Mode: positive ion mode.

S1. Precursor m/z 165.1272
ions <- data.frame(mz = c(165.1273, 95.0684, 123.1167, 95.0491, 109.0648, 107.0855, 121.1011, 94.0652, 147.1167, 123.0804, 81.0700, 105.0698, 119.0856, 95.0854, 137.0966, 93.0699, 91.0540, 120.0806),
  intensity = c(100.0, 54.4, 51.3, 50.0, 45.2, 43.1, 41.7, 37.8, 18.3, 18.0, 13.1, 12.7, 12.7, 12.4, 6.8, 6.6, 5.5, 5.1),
  ion = c("C11H17O+ (precursor)", NA, "C9H15+", "C6H7O+", "C7H9O+", "C8H11+", "C9H13+", NA, "C11H15+", "C8H11O+", "C6H9+", "C8H9+", "C9H11+", "C7H11+", "C9H13O+", "C7H9+", "C7H7+", NA))
Annotation?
Composition C11H17O+; not identified further. RT = 3.0 min

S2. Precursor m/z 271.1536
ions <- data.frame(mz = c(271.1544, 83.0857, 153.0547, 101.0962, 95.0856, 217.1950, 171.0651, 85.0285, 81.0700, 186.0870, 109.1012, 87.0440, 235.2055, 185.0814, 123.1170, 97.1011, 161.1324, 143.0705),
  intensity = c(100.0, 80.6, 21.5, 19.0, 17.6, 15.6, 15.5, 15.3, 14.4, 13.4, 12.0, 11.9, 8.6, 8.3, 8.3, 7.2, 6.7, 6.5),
  ion = c("C14H23O5+ (precursor)", "C6H11+", "C8H9O3+", "C6H13O+", "C7H11+", NA, "C8H11O4+", "C4H5O2+", "C6H9+", NA, "C8H13+", "C4H7O2+", NA, "C9H13O4+", "C9H15+", "C7H13+", "C12H17+", "C7H11O3+"))
What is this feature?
Ion formula probably C14H23O5+. RT = 4.6 min

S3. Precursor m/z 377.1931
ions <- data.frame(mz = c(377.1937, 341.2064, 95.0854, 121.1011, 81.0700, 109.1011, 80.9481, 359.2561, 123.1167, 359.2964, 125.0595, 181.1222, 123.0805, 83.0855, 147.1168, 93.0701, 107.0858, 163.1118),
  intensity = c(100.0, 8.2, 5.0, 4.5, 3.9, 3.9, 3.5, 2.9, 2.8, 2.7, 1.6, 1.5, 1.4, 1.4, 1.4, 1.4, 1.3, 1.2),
  ion = c("C19H30NaO6+ (precursor)", NA, "C7H11+", "C9H13+", "C6H9+", "C8H13+", NA, NA, "C9H15+", NA, "C7H9O2+", "C11H17O2+", "C8H11O+", "C6H11+", "C11H15+", "C7H9+", "C8H11+", "C11H15O+"))
Best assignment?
Ion C19H30NaO6+, likely [M+Na]+ of C19H30O6; structure open. RT = 5.6 min

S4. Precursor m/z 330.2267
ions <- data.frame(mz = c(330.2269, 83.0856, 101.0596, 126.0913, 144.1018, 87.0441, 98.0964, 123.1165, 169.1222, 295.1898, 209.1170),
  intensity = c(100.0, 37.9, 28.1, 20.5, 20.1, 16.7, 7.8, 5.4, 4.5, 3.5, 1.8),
  ion = c("C17H32NO5+ (precursor)", "C6H11+", "C5H9O2+", "C7H12NO+", "C7H14NO2+", "C4H7O2+", "C6H12N+", "C9H15+", "C10H17O2+", "C17H27O4+", NA))
What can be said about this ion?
Ion formula probably C17H32NO5+. RT = 3.2 min

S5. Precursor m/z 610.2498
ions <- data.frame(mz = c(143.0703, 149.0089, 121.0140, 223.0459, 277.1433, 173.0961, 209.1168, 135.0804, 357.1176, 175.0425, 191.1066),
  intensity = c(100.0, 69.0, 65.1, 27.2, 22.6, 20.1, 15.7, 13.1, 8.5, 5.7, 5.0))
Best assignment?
Fragments with one fitting formula: 143.0703 C7H11O3+, 135.0804 C9H11O+. RT = 5.5 min

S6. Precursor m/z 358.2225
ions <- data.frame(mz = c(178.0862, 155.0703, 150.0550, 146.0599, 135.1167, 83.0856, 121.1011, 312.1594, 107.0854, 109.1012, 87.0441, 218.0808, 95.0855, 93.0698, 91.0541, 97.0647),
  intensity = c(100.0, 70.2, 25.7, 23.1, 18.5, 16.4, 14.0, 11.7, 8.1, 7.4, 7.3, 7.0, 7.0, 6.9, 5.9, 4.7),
  ion = c("C10H12NO2+", "C8H11O3+", "C8H8NO2+", "C9H8NO+", "C10H15+", "C6H11+", "C9H13+", NA, "C8H11+", "C8H13+", "C4H7O2+", NA, "C7H11+", "C7H9+", "C7H7+", "C6H9O+"))
Which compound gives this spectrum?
Ion formula probably C18H32NO6+. A better scan would help confirm this. RT = 5.4 min

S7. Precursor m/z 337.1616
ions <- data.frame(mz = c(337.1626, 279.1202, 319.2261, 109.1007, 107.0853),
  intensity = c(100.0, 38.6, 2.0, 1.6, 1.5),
  ion = c("C16H26NaO6+ (precursor)", "C13H20NaO5+", NA, "C8H13+", "C8H11+"))
What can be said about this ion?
Ion formula probably C16H26NaO6+. RT = 4.0 min

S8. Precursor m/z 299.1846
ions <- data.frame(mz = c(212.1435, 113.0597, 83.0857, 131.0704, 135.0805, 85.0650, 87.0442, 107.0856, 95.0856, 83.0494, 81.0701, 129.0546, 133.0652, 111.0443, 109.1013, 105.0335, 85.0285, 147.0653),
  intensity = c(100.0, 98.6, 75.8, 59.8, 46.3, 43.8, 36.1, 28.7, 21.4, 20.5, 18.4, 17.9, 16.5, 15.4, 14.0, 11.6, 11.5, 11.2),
  ion = c(NA, "C6H9O2+", "C6H11+", "C6H11O3+", "C9H11O+", "C5H9O+", "C4H7O2+", "C8H11+", "C7H11+", "C5H7O+", "C6H9+", "C6H9O3+", "C9H9O+", "C6H7O2+", "C8H13+", "C7H5O+", "C4H5O2+", "C6H11O4+"))
Which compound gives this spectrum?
Composition C16H27O5+; not identified further. This ion alone may not settle the call. RT = 4.7 min

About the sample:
Sample origin: Homo sapiens
MS platform: Q Exactive
Material: tooth powder
Extract: methanol-water (1:1)
Clinical group: no disease reported
Method: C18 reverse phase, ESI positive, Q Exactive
Project: phase2 1000 teeth
